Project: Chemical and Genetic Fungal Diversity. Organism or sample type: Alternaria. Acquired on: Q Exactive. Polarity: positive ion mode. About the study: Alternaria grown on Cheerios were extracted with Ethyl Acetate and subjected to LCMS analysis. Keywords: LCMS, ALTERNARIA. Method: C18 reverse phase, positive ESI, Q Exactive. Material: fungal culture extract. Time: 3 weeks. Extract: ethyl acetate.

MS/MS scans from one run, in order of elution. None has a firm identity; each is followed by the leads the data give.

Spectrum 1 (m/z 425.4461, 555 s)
57.070 2, 69.070 3, 81.070 3, 86.096 3, 95.049 2, 109.101 2, 380.388 100 = C25H50NO+ (C2H7N lost), 381.391 17, 425.445 67 = C27H57N2O+ precursor
Likely N-[3-(dimethylamino)propyl]docosanamide, CCCCCCCCCCCCCCCCCCCCCC(=O)NCCCN(C)C or a close isomer (C27H56N2O, [M+H]+). Confidence 0.72.
Structure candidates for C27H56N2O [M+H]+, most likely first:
N-[3-(dimethylamino)propyl]docosanamide, CCCCCCCCCCCCCCCCCCCCCC(=O)NCCCN(C)C, p=0.72
something else, p=0.28

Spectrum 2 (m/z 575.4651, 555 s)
55.054 9 = C4H7+, 57.070 14 = C4H9+, 67.054 72 = C5H7+, 69.070 15 = C5H9+, 71.085 11 = C5H11+, 79.054 7 = C6H7+, 81.070 100 = C6H9+, 83.085 15 = C6H11+, 85.101 7 = C6H13+, 91.054 5 = C7H7+, 93.070 11 = C7H9+, 95.085 91 = C7H11+, 97.101 10 = C7H13+, 105.070 5 = C8H9+, 107.085 10 = C8H11+, 109.101 59 = C8H13+, 119.085 6 = C9H11+, 121.101 12, 123.117 45 = C9H15+, 131.085 4, 133.101 7 = C10H13+, 135.117 9 = C10H15+, 137.132 17 = C10H17+, 145.101 4, 147.117 7 = C11H15+, 149.132 6 = C11H17+, 151.148 4 = C11H19+, 159.116 5 = C12H15+, 161.132 6 = C12H17+, 163.148 4 = C12H19+, 173.132 7 = C13H17+, 187.148 5 = C14H19+, 223.169 4, 243.210 4, 261.221 5 = C18H29O+, 279.231 33 = C18H31O2+
Ion formula probably C36H63O5+.

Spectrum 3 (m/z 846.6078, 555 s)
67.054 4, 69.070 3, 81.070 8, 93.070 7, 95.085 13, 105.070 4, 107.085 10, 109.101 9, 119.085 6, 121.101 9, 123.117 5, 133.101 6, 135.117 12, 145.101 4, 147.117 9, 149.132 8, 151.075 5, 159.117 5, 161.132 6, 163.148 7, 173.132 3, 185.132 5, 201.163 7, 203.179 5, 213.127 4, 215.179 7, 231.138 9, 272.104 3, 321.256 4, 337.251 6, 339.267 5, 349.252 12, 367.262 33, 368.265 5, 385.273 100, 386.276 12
Fragments with one fitting formula: 163.148 C12H19+, 161.132 C12H17+, 159.117 C12H15+, 149.132 C11H17+, 147.117 C11H15+, 135.117 C10H15+, 133.101 C10H13+, 119.085 C9H11+, 109.101 C8H13+, 107.085 C8H11+, 95.085 C7H11+, 93.070 C7H9+, 81.070 C6H9+. No confident formula. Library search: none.

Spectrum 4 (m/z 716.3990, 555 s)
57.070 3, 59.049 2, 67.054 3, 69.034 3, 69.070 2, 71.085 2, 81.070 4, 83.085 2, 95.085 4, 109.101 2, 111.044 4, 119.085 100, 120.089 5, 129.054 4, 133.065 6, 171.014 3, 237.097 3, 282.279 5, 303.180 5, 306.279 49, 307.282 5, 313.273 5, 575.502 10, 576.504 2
Tentative formulas, best first: C39H58NO11+ (score 0.71, explains 85%). Assuming C39H58NO11+: fragments: 313.273 C19H37O3+, 306.279 C20H36NO+, 303.180 C15H27O6+, 282.279 C18H36NO+, 133.065 C9H9O+, 119.085 C9H11+, 81.070 C6H9+. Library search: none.

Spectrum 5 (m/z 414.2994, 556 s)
58.065 15 = C3H8N+, 69.070 10 = C5H9+, 81.070 6 = C6H9+, 95.085 9 = C7H11+, 97.065 5 = C6H9O+, 107.085 5 = C8H11+, 109.101 7 = C8H13+, 119.085 20 = C9H11+, 121.101 6, 123.117 6 = C9H15+, 135.117 5 = C10H15+, 145.101 8 = C11H13+, 147.117 6 = C11H15+, 149.132 7 = C11H17+, 159.117 8 = C12H15+, 161.132 6 = C12H17+, 170.117 33 = C9H16NO2+, 171.119 5, 182.117 24 = C10H16NO2+, 183.121 12, 187.148 9 = C14H19+, 196.096 8 = C10H14NO3+, 196.133 13 = C11H18NO2+, 201.164 10 = C15H21+, 203.179 6 = C15H23+, 210.148 6 = C12H20NO2+, 214.107 100, 215.111 25, 219.211 7 = C16H27+ (C10H13NO3 lost), 227.179 8 = C17H23+ (C9H17NO3 lost), 312.169 11, 395.278 9, 395.365 6, 396.288 34 = C26H38NO2+ (H2O lost), 397.292 6, 414.298 45 = C26H40NO3+ precursor
Likely formula C26H39NO3 ([M+H]+, ion C26H40NO3+). Confidence 0.98.
Structure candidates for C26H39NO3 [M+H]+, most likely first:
CC=C(C)C1C=CC2CC(C)CC(C)C2C1C(O)=C1C(=O)C(C(C)CC)N(C)C1=O, p=0.28
Trichobotrysin E, CC=C(C)C1C(C)=CC2CCCC(C)C2C1C(O)=C1C(=O)C(C(C)CC)N(C)C1=O, p=0.17
something else, p=0.55

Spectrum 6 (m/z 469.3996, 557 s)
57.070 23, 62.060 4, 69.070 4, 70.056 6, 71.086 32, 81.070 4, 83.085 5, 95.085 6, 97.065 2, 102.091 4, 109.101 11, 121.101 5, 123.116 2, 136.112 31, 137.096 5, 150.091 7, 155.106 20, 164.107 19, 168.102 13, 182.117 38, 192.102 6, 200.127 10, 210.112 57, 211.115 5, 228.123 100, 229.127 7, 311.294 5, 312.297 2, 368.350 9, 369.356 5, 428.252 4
Tentative formulas, best first: C27H53N2O4+ (score 0.74, explains 85%). Top candidate: [M+H]+ of C27H52N2O4. Assuming C27H53N2O4+: fragment formulas: 311.294 C20H39O2+, 228.123 C11H18NO4+, 210.112 C11H16NO3+, 200.127 C10H18NO3+, 192.102 C11H14NO2+, 182.117 C10H16NO2+, 168.102 C9H14NO2+, 164.107 C10H14NO+, 155.106 C9H15O2+, 150.091 C9H12NO+, 137.096 C9H13O+, 136.112 C9H14N+, 109.101 C8H13+, 95.085 C7H11+, 83.085 C6H11+, 71.086 C5H11+, 69.070 C5H9+, 62.060 C2H8NO+, 57.070 C4H9+. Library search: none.

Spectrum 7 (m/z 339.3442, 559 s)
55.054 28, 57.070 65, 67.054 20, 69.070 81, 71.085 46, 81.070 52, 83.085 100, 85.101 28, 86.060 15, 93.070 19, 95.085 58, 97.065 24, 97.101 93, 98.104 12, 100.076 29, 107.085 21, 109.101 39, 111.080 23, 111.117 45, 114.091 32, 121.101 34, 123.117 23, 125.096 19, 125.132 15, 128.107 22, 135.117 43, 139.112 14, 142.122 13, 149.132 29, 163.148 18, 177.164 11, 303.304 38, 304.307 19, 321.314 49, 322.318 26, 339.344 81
Likely formula C22H43NO ([M+H]+, ion C22H44NO+). What was isolated is the M+1 isotope of that ion. Confidence 0.88.

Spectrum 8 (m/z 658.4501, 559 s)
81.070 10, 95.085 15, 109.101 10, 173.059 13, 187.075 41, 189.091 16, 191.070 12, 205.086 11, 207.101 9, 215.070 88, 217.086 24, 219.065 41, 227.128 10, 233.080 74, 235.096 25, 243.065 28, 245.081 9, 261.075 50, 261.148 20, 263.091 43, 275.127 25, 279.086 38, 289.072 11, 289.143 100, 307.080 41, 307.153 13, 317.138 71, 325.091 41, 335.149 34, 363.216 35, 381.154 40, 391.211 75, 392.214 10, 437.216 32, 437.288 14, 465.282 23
Fragments with one fitting formula: 109.101 C8H13+, 95.085 C7H11+, 81.070 C6H9+. No confident formula. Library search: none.

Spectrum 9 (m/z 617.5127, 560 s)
55.054 11 = C4H7+, 57.070 10 = C4H9+, 67.054 30 = C5H7+, 69.070 23 = C5H9+, 79.054 9 = C6H7+, 81.070 45 = C6H9+, 83.085 21 = C6H11+, 93.070 18 = C7H9+, 95.085 47 = C7H11+, 97.101 15 = C7H13+, 105.070 8 = C8H9+, 107.085 16 = C8H11+, 109.101 28 = C8H13+, 119.085 12 = C9H11+, 121.101 21, 123.117 15 = C9H15+, 131.085 7 = C10H11+, 133.101 10 = C10H13+, 135.117 18 = C10H15+, 137.132 9 = C10H17+, 145.101 8 = C11H13+, 147.116 10 = C11H15+, 149.132 13 = C11H17+, 159.117 7 = C12H15+, 161.132 8 = C12H17+, 163.148 8 = C12H19+, 173.132 7 = C13H17+, 177.054 8 = C10H9O3+, 261.221 9 = C18H29O+, 335.260 9, 337.273 9 = C21H37O3+, 339.251 8, 339.291 12, 525.466 8 = C36H61O2+ (C3H8O3 lost), 599.503 16 = C39H67O4+ (H2O lost), 617.514 100 = C39H69O5+ precursor
Ion formula probably C39H69O5+. Confidence 0.70.

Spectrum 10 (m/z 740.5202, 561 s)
55.055 3, 67.054 10 = C5H7+, 69.070 6 = C5H9+, 79.054 2, 81.070 14 = C6H9+, 83.085 4, 93.070 4, 95.085 12 = C7H11+, 97.101 3, 107.085 3, 109.101 6 = C8H13+, 121.101 3, 123.117 4, 133.101 2, 263.237 2, 306.279 100 = C20H36NO+, 307.282 13, 337.273 26 = C21H37O3+, 338.276 3, 599.502 21 = C39H67O4+ (C2H8NO4P lost), 600.506 5
Likely formula C41H74NO8P ([M+H]+, ion C41H75NO8P+). Confidence 0.99.
Structure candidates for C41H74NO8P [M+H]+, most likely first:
LNAPE 18:2/N-18:2, CCCCCC=CCC=CCCCCCCCC(=O)NCCOP(=O)(O)OCC(O)COC(=O)CCCCCCCC=CCC=CCCCCC, p=0.30
something else, p=0.70

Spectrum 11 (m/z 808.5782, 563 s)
57.070 4 = C4H9+, 67.054 9 = C5H7+, 69.070 15 = C5H9+, 71.073 3, 79.054 3, 81.070 14 = C6H9+, 83.085 12 = C6H11+, 86.096 43 = C5H12N+, 91.054 3, 93.070 7 = C7H9+, 95.085 15 = C7H11+, 97.101 7 = C7H13+, 105.070 3, 107.085 8 = C8H11+, 109.101 10 = C8H13+, 111.117 3, 119.086 4, 121.101 9, 123.117 4 = C9H15+, 133.101 3, 135.117 7 = C10H15+, 146.981 100 = C2H5NaO4P+, 147.116 3, 149.132 4, 184.073 19, 188.008 6 = C4H8NNaO4P+, 262.253 24 = C18H32N+, 467.253 3, 603.533 11, 604.541 3, 625.514 26, 626.516 7, 628.598 4 = C40H79NNaO2+ (C4H5O6P lost), 749.506 21 = C41H75NaO8P+ (C3H9N lost), 750.511 5, 808.577 26 = C44H84NNaO8P+ precursor
Likely formula C44H84NO8P ([M+Na]+, ion C44H84NNaO8P+). Likely class: Glycerophospholipids. Confidence 0.72.

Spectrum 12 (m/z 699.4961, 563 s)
57.070 6 = C4H9+, 69.070 19 = C5H9+, 81.070 9 = C6H9+, 83.085 9 = C6H11+, 93.070 9 = C7H9+, 95.085 14 = C7H11+, 105.070 6 = C8H9+, 107.085 13 = C8H11+, 109.101 9 = C8H13+, 119.085 20 = C9H11+, 121.101 12, 123.116 6 = C9H15+, 133.101 8 = C10H13+, 135.117 14 = C10H15+, 145.101 6 = C11H13+, 147.117 10 = C11H15+, 149.132 25 = C11H17+, 159.116 7 = C12H15+, 161.132 9 = C12H17+, 163.148 6 = C12H19+, 173.132 8 = C13H17+, 187.148 7 = C14H19+, 189.163 9 = C14H21+, 191.106 9 = C12H15O2+, 199.148 10 = C15H19+, 201.163 12 = C15H21+, 210.148 10, 231.138 7 = C15H19O2+, 245.153 7 = C16H21O2+, 306.278 9, 315.231 33 = C21H31O2+, 349.252 15 = C25H33O+, 367.262 44 = C25H35O2+, 368.266 6, 385.273 100, 386.276 14
Ion formula probably C39H72O8P+. Another ion of the same compound would help confirm this. Confidence 0.67.

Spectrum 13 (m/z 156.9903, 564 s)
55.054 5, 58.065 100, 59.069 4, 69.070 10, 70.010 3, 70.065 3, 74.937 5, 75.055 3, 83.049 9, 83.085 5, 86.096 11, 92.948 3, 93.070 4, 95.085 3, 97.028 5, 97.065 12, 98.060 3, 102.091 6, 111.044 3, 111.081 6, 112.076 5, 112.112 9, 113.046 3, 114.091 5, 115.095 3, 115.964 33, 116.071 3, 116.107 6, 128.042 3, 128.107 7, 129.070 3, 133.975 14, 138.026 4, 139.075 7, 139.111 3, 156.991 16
No confident formula. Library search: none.

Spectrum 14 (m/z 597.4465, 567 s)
57.070 2 = C4H9+, 67.054 2 = C5H7+, 69.070 1 = C5H9+, 71.086 1, 79.054 1, 81.070 4 = C6H9+, 83.085 1 = C6H11+, 89.059 2, 93.070 2 = C7H9+, 95.085 3 = C7H11+, 97.101 1 = C7H13+, 107.085 2 = C8H11+, 109.101 2 = C8H13+, 119.085 1, 121.101 2, 123.116 1 = C9H15+, 133.086 2, 133.101 1, 135.116 2 = C10H15+, 147.117 1 = C11H15+, 149.132 1, 170.153 2, 184.169 3, 195.099 5 = C9H16NaO3+, 277.216 1 = C18H29O2+, 299.197 10 = C18H28NaO2+, 301.213 8 = C18H30NaO2+, 303.229 2 = C18H32NaO2+, 306.279 1, 317.208 23 = C18H30NaO3+, 318.211 10, 319.224 28 = C18H32NaO3+, 320.227 2, 579.436 7 = C36H60NaO4+ (H2O lost), 580.434 1, 597.446 100 = C36H62NaO5+ precursor
Likely formula C36H62O5 ([M+Na]+, ion C36H62NaO5+). Confidence 0.81.

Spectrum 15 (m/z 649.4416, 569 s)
57.070 1, 67.054 2 = C5H7+, 69.070 2 = C5H9+, 71.085 1, 74.096 1, 81.070 3 = C6H9+, 83.085 2 = C6H11+, 93.070 1 = C7H9+, 95.085 2 = C7H11+, 97.101 1, 99.080 1, 107.085 2 = C8H11+, 109.101 2 = C8H13+, 119.085 1, 121.101 1, 133.101 2 = C10H13+, 135.044 1, 135.117 1, 145.028 1, 159.117 1, 163.038 26 = C9H7O3+, 164.041 1, 215.127 1, 229.156 10 = C14H22NaO+, 275.200 1 = C18H27O2+, 283.263 1, 303.229 1, 311.294 2 = C20H39O2+, 339.288 3 = C21H39O3+, 351.192 2 = C21H28NaO3+, 369.203 14 = C21H30NaO4+, 370.204 1, 509.395 31 = C32H54NaO3+ (C7H8O3 lost), 510.399 6, 631.473 1, 649.442 100 = C39H62NaO6+ precursor
Ion formula probably C39H62NaO6+. Another ion of the same compound would help confirm this. Confidence 0.79.

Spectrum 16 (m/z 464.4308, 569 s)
57.070 38 = C4H9+, 59.049 5 = C3H7O+, 67.054 3, 69.070 10 = C5H9+, 71.085 33 = C5H11+, 73.065 4 = C4H9O+, 81.070 10 = C6H9+, 83.085 7 = C6H11+, 85.101 26 = C6H13+, 89.060 92, 93.070 7 = C7H9+, 95.085 8 = C7H11+, 97.101 6 = C7H13+, 107.070 6 = C4H11O3+, 107.085 4, 109.101 4 = C8H13+, 119.085 4, 121.101 6, 123.117 5 = C9H15+, 130.086 8, 133.086 38, 135.117 4, 147.117 5 = C11H15+, 151.096 9 = C6H15O4+, 175.148 4 = C13H19+, 177.088 100, 177.111 9, 193.121 5, 195.123 32 = C8H19O5+, 207.098 11, 217.195 4 = C16H25+, 253.141 4, 259.205 4, 277.215 5, 447.404 32 = C26H55O5+ (NH3 lost), 448.408 5
Likely formula C26H54O5 ([M+NH4]+, ion C26H58NO5+). Confidence 0.97.
Structure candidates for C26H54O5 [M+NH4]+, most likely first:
2-[2-[2-(2-octadecoxyethoxy)ethoxy]ethoxy]ethanol, CCCCCCCCCCCCCCCCCCOCCOCCOCCOCCO, p=0.46
something else, p=0.54
